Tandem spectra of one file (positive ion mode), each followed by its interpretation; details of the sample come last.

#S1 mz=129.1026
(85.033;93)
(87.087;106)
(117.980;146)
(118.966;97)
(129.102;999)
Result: C6H13N2O+; most likely C6H12N2O as [M+H]+. No structure assigned. tR 14.5 min.

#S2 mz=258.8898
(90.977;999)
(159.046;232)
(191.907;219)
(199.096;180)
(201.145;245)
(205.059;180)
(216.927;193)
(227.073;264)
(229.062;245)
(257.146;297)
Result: Likely salt cluster ion: CH5O4Cl2Na3K+. A better scan would help confirm this. Confidence 0.94. tR 14.1 min.

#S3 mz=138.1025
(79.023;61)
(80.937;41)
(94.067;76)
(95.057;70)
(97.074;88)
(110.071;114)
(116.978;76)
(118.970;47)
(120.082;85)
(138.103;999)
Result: Tentative composition C7H12N3+. tR 14.2 min.

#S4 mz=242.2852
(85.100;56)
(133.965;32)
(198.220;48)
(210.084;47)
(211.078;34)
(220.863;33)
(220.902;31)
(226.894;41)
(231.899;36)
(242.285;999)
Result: Tentative composition C16H36N+. tR 14.7 min.

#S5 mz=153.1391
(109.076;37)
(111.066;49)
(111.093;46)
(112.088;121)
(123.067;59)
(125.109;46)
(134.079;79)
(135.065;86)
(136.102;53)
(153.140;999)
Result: Tentative composition C9H17N2+. tR 14.6 min.

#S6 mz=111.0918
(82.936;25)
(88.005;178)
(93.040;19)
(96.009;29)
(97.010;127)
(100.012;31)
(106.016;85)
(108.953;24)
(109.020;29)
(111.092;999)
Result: Tentative composition C6H11N2+. A better scan would help confirm this. tR 14.6 min.

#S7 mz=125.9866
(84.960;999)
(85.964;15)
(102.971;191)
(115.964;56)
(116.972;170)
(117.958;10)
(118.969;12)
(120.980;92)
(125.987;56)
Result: Likely inorganic or metal-containing ion. Confidence 0.80. tR 14.7 min.

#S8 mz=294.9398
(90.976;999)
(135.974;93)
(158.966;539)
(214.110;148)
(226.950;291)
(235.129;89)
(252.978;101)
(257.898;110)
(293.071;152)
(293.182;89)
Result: Likely salt cluster ion: C4O4F6Na3+. Confidence 0.97. tR 14.2 min.

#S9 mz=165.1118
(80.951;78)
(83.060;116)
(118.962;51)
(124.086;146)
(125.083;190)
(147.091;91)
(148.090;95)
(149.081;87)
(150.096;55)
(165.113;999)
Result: Tentative composition C6H14N4Na+. The call may need more than this one scan. tR 14.5 min.

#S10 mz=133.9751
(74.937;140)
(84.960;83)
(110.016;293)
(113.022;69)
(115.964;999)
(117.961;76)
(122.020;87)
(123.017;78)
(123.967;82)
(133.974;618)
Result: Likely inorganic or metal-containing ion. Confidence 0.80. tR 14.7 min.

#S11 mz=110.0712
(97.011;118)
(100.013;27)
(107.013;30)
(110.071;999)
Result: The ion is C5H8N3+. A better scan would help confirm this. tR 14.6 min.

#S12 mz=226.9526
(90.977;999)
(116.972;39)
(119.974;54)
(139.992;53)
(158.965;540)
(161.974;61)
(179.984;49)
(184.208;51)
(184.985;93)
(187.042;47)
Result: Likely inorganic or metal-containing ion. Confidence 0.80. tR 14.6 min.

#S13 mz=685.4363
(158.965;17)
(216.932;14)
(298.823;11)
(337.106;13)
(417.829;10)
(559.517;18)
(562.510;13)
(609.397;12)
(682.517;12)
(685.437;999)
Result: The ion is C42H63NaO4P+. This ion alone may not settle the call. tR 14.3 min.

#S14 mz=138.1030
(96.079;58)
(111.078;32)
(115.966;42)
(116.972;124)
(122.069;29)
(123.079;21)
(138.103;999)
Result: Tentative composition C7H12N3+. A better scan would help confirm this. tR 14.6 min.

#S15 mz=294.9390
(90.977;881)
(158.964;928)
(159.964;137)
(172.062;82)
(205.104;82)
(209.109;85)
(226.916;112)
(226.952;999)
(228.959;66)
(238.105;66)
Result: Likely inorganic or metal-containing ion. Confidence 0.80. tR 14.6 min.

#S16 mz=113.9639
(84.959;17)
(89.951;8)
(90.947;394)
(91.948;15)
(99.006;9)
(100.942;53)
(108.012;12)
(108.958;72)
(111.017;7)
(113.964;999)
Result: Likely inorganic or metal-containing ion. Confidence 0.80. tR 14.8 min.

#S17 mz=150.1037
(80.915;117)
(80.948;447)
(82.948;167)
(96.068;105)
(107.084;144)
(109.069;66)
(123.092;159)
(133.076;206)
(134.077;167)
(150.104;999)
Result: C8H12N3+; most likely C8H11N3 as [M+H]+. No structure assigned. tR 14.3 min.

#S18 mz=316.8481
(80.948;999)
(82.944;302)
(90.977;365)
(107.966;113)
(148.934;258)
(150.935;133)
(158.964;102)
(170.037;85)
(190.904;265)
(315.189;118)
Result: Likely inorganic or metal-containing ion. A better scan would help confirm this. Confidence 0.68. tR 13.8 min.

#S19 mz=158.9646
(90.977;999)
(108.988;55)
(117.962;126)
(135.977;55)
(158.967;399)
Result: Likely inorganic or metal-containing ion. Confidence 0.80. tR 14.0 min.

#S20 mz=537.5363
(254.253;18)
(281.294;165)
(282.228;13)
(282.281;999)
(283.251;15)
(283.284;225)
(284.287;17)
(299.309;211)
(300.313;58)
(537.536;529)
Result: Tentatively N-[2-(hexadecanoylamino)ethyl]hexadecanamide, CCCCCCCCCCCCCCCC(=O)NCCNC(=O)CCCCCCCCCCCCCCC or a related isomer (C34H68N2O2, [M+H]+). Class: Fatty Acyls. Confidence 0.68. tR 14.2 min.
Peak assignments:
  537.536: precursor
  282.281: C18H36NO+
  281.294: C18H37N2+
Chance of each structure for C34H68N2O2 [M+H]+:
  N-[2-(hexadecanoylamino)ethyl]hexadecanamide, CCCCCCCCCCCCCCCC(=O)NCCNC(=O)CCCCCCCCCCCCCCC, p=0.68
  other, p=0.32

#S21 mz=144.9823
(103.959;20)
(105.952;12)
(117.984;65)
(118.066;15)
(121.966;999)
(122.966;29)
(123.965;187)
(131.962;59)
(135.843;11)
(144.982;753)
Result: Likely inorganic or metal-containing ion. Confidence 0.80. tR 13.8 min.

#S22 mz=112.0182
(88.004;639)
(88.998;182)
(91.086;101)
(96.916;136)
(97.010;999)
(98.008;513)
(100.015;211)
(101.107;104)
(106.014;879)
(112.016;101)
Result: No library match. No confident formula. tR 13.8 min.

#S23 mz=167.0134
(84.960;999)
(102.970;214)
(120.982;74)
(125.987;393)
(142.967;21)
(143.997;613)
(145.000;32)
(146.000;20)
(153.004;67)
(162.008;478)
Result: Likely inorganic or metal-containing ion. Confidence 0.80. tR 14.7 min.

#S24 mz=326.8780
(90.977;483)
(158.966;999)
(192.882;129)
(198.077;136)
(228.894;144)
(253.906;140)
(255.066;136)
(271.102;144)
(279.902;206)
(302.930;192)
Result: Likely inorganic or metal-containing ion. A better scan would help confirm this. Confidence 0.74. tR 14.1 min.

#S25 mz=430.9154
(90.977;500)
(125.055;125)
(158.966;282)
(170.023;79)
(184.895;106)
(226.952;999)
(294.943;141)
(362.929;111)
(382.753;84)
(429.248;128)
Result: Likely inorganic or metal-containing ion. A better scan would help confirm this. Confidence 0.67. tR 14.5 min.

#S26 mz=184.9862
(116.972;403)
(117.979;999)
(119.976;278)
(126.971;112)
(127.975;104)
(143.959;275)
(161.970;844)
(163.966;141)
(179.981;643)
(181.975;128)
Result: Likely inorganic or metal-containing ion. Confidence 0.80. tR 14.7 min.

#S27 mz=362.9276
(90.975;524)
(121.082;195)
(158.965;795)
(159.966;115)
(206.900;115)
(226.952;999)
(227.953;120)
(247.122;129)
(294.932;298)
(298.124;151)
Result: Likely inorganic or metal-containing ion. A better scan would help confirm this. Confidence 0.72. tR 14.4 min.

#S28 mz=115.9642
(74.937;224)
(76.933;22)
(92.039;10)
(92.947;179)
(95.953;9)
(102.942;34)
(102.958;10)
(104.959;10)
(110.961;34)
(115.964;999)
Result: Likely inorganic or metal-containing ion. Confidence 0.80. tR 14.7 min.

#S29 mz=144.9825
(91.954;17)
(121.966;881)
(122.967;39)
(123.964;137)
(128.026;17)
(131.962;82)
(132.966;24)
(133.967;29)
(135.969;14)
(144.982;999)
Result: Likely inorganic or metal-containing ion. Confidence 0.80. tR 14.4 min.

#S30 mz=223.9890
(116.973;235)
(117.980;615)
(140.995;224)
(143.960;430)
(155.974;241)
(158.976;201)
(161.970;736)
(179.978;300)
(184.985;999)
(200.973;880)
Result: Likely inorganic or metal-containing ion. Confidence 0.80. tR 14.7 min.

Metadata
Species: Citrus sinensis
MS platform: maXis 4G
Preparation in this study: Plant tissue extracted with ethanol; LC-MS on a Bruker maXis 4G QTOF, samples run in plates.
Sample: strain: Hamlin; hlb disease rating: 1; material: Budwood; genotype: rootstock: Swingle
Study: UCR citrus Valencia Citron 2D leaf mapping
